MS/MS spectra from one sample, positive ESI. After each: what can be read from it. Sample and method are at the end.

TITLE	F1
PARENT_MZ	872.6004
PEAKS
86.0960 [4.8] [C5H12N+]
104.1067 [94.2] [C5H14NO+]
105.1099 [4.8]
132.1015 [35.6] [C6H14NO2+]
178.1072 [6.0] [C7H16NO4+]
544.3630 [5.5] [C32H50NO6+]
872.6014 [100.0] [C54H82NO8+ (precursor)]
Call: Tentative composition C54H82NO8+. Elutes at 1247 s.

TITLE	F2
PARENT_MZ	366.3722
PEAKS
69.0694 [8.4] [C5H9+]
81.0694 [10.4] [C6H9+]
83.0851 [20.1] [C6H11+]
95.0852 [13.4] [C7H11+]
97.1010 [17.8] [C7H13+]
109.1009 [7.6] [C8H13+]
121.1007 [7.3] [C9H13+]
135.1166 [7.4] [C10H15+]
139.1119 [3.6] [C9H15O+]
149.1326 [4.5] [C11H17+]
184.1699 [3.2] [C11H22NO+]
349.3469 [20.7] [C24H45O+]
366.3728 [100.0] [C24H48NO+ (precursor)]
Call: Likely formula C24H47NO ([M+H]+, ion C24H48NO+). Elutes at 1219 s.

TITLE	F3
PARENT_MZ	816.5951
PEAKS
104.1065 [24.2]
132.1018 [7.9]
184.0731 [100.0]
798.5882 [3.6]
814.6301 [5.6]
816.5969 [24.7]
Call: Low-mass fragments fit 132.1018 C6H14NO2+, 104.1065 C5H14NO+. Often a marker: 104.1065 (choline); isomers are possible. Elutes at 1187 s.

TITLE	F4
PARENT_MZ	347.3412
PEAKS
136.0998 [4.1] [C8H12N2+•]
235.2167 [26.3] [C15H27N2+]
249.2322 [23.4] [C16H29N2+]
347.3424 [100.0] [C23H43N2+ (precursor)]
Call: Tentative composition C23H43N2+. A better scan would help confirm this. Elutes at 1233 s.

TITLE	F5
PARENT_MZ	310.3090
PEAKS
83.0853 [15.3] [C6H11+]
95.0853 [8.1] [C7H11+]
97.1008 [13.5] [C7H13+]
109.1014 [4.4] [C8H13+]
111.1160 [6.3] [C8H15+]
135.1168 [4.7] [C10H15+]
142.1224 [3.2] [C8H16NO+]
163.1479 [3.3] [C12H19+]
293.2840 [15.8] [C20H37O+]
310.3102 [100.0] [C20H40NO+ (precursor)]
Call: Likely formula C20H39NO ([M+H]+, ion C20H40NO+). Elutes at 1042 s.

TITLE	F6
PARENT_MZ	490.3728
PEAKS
73.0275 [2.3]
104.1066 [100.0] [C5H14NO+]
105.1099 [6.1]
132.1014 [21.9] [C6H14NO2+]
490.3727 [45.0] [C26H52NO7+ (precursor)]
Call: Likely LDGCC 16:0, CCCCCCCCCCCCCCCC(=O)OCC(O)COC(OCC[N+](C)(C)C)C(=O)[O-] or a close isomer (C26H51NO7, [M+H]+). Elutes at 835 s.
Structure candidates for C26H51NO7 [M+H]+, most likely first: LDGCC 16:0, CCCCCCCCCCCCCCCC(=O)OCC(O)COC(OCC[N+](C)(C)C)C(=O)[O-] (84%); something else (16%)

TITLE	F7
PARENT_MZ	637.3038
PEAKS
83.0485 [6.9] [C5H7O+]
91.0534 [2.8]
133.1001 [2.2]
147.1162 [27.0] [C11H15+]
161.1320 [2.6]
163.0147 [4.8] [C5H8O4P+]
175.0148 [2.2]
189.1635 [3.7]
227.0466 [3.1]
239.0461 [15.3] [C11H12O4P+]
260.9918 [3.7]
295.1091 [5.8]
337.0230 [100.0]
338.0263 [10.7]
393.0854 [75.9] [C15H23O8P2+]
469.1166 [12.7] [C21H27O8P2+]
525.1799 [27.1] [C25H35O8P2+]
581.2418 [33.3] [C29H43O8P2+]
637.3035 [97.0] [C33H51O8P2+ (precursor)]
Call: Tentatively CC(C)(C)c1ccc(OP2(=O)OCC3(CO2)COP(=O)(Oc2ccc(C(C)(C)C)cc2C(C)(C)C)OC3)c(C(C)(C)C)c1 (C33H50O8P2, [M+H]+). Elutes at 995 s.
Structure candidates for C33H50O8P2 [M+H]+, most likely first: CC(C)(C)c1ccc(OP2(=O)OCC3(CO2)COP(=O)(Oc2ccc(C(C)(C)C)cc2C(C)(C)C)OC3)c(C(C)(C)C)c1 (63%); something else (37%)

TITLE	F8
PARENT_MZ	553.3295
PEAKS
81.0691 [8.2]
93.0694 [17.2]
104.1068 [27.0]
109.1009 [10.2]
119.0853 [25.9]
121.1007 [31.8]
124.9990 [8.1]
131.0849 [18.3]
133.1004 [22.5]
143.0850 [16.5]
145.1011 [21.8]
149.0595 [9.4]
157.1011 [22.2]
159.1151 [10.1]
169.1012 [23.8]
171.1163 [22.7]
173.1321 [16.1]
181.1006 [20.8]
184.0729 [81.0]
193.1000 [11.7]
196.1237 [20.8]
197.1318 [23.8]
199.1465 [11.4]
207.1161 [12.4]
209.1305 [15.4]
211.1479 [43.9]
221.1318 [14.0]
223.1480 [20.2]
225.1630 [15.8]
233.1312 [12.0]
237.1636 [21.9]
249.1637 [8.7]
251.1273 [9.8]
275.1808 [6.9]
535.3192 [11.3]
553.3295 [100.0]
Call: Tentative formulas, best first: C32H45N2O6+ (100% of fragment height). Precursor loses H2O to 535.3192. Low-mass fragments fit 173.1321 C13H17+, 171.1163 C13H15+, 169.1012 C13H13+, 157.1011 C12H13+, 145.1011 C11H13+, 143.0850 C11H11+, 133.1004 C10H13+, 131.0849 C10H11+, 121.1007 C9H13+, 119.0853 C9H11+, 109.1009 C8H13+, 104.1068 C5H14NO+, 93.0694 C7H9+, 81.0691 C6H9+. Often a marker: 104.1068 (choline); isomers are possible. Elutes at 929 s.

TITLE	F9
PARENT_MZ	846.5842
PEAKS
104.1067 [100.0] [C5H14NO+]
132.1019 [32.3] [C6H14NO2+]
184.0732 [10.3]
285.1604 [3.6]
414.2179 [11.0]
432.2285 [91.7]
829.5270 [9.0]
Call: Tentative composition C52H80NO8+. Elutes at 1243 s.

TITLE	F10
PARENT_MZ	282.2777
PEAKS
69.0693 [11.4] [C5H9+]
83.0848 [16.5] [C6H11+]
95.0849 [17.2] [C7H11+]
97.1008 [20.0] [C7H13+]
107.0851 [9.3] [C8H11+]
114.0909 [10.2] [C6H12NO+]
135.1160 [8.2] [C10H15+]
142.1219 [6.0] [C8H16NO+]
207.0914 [4.6]
222.1149 [14.5]
247.2418 [14.8] [C18H31+]
282.2785 [100.0] [C18H36NO+ (precursor)]
Call: Tentatively the lipid FA 18:1 amide (C18H35NO, [M+H]+). Elutes at 954 s.

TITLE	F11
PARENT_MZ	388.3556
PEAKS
79.0531 [4.4] [C6H7+]
105.0693 [100.0] [C8H9+]
388.3568 [55.0] [C26H46NO+ (precursor)]
Call: Tentative composition C26H46NO+. Elutes at 1055 s.

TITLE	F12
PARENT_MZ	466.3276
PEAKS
84.0802 [12.9] [C5H10N+]
97.1010 [2.5]
98.9836 [7.1] [H4O4P+]
155.0100 [10.6] [C3H8O5P+]
294.3152 [100.0] [C20H40N+]
312.3260 [21.6] [C20H42NO+]
448.3192 [7.7] [C23H47NO5P+]
466.3286 [98.6] [C23H49NO6P+ (precursor)]
Call: Likely formula C23H48NO6P ([M+H]+, ion C23H49NO6P+). A better scan would help confirm this. Elutes at 872 s.
Structure candidates for C23H48NO6P [M+H]+, most likely first: CCCCCCCCC=CCCCCCCCCNCCOP(=O)(O)OCC(O)CO (in silico) (7%); something else (93%)

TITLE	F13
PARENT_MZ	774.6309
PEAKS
86.0963 [4.7] [C5H12N+]
184.0728 [100.0]
344.3521 [19.1] [C21H46NO2+]
772.6208 [6.5]
774.6352 [11.1] [C44H89NO7P+ (precursor)]
Call: Likely formula C44H88NO7P ([M+H]+, ion C44H89NO7P+). Class: Glycerophospholipids. A better scan would help confirm this. Elutes at 1091 s.

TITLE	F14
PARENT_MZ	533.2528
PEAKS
390.2716 [4.0]
447.2175 [5.9] [C29H27N4O+]
471.2533 [4.7] [C32H31N4+]
500.2215 [12.0] [C32H28N4O2+•]
505.2609 [6.6] [C32H33N4O2+]
515.2440 [63.8] [C33H31N4O2+]
533.2532 [100.0] [C33H33N4O3+ (precursor)]
Call: Likely formula C33H32N4O3 ([M+H]+, ion C33H33N4O3+). Class: Tetrapyrroles and derivatives. Elutes at 1016 s.

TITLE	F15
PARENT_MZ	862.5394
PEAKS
95.0858 [2.8]
109.1014 [2.9]
137.0591 [17.0] [C8H9O2+]
184.0730 [22.8]
305.2110 [100.0] [C19H29O3+]
645.5063 [12.2] [C40H69O6+]
677.5355 [11.2] [C41H73O7+]
830.5167 [9.9] [C43H77NO12P+]
862.5436 [49.1] [C44H81NO13P+ (precursor)]
Call: Tentative composition C44H81NO13P+. Elutes at 1154 s.
Structure candidates for C44H80NO13P [M+H]+, most likely first: CCCCCCCCCCCCCCCCCC(=O)OCC(COP(=O)(O)OCC(N)C(=O)O)OC(=O)CCCCCCC1C(O)CC(=O)C1C=CC(O)CCCCC (7%); CCCCCCCCCCCCCCCCCC(=O)OC(COC(=O)CCCCCCC1C(=O)CC(O)C1C=CC(O)CCCCC)COP(=O)(O)OCC(N)C(=O)O (5%); something else (88%)

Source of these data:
Source: Orbicella faveolata
Mass spectrometer: impact II
Study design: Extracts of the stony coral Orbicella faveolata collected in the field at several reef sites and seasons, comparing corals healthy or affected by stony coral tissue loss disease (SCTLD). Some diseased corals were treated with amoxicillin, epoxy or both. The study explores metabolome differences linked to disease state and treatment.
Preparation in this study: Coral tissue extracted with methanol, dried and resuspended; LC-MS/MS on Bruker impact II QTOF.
Run details: setting: Looe; time: Fall; health: healthy (SCTLD absent); material: coral tissue extract; treatment: amoxicillin
Data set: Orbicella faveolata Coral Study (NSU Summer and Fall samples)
